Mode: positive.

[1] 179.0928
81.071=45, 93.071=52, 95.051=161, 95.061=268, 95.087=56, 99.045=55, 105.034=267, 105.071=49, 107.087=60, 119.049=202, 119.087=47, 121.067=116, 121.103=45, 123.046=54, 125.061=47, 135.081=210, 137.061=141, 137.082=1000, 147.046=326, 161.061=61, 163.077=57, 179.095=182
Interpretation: Tentative composition C8H11N4O+. A better scan would help confirm this. Elutes at 28 s.
Peak formulas, by exact mass: m/z 179.095 C8H11N4O+ precursor; m/z 137.082 C6H9N4+ (loss of C2H2O); m/z 95.061 C5H7N2+ (loss of C3H4N2O)

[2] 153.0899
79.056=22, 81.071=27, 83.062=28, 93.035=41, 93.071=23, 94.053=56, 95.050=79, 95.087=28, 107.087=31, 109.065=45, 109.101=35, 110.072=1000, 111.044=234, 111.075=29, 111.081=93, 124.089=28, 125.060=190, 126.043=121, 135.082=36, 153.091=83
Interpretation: C9H13O2+; most likely C9H12O2 as [M+H]+. No structure assigned. Elutes at 30 s.

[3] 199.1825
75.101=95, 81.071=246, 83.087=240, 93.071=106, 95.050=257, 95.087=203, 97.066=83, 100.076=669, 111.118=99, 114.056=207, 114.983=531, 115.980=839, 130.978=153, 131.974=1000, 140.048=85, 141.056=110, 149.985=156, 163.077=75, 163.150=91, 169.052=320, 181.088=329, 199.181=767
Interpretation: Small ions: 100.076 C5H10NO+. Elutes at 31 s.

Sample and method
Listed for the study as a whole: Homo sapiens, environmental samples
Instrument: Orbitrap (Q-Exactive)
Study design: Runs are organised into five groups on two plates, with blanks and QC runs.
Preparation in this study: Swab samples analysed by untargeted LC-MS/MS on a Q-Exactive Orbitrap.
Material: swab
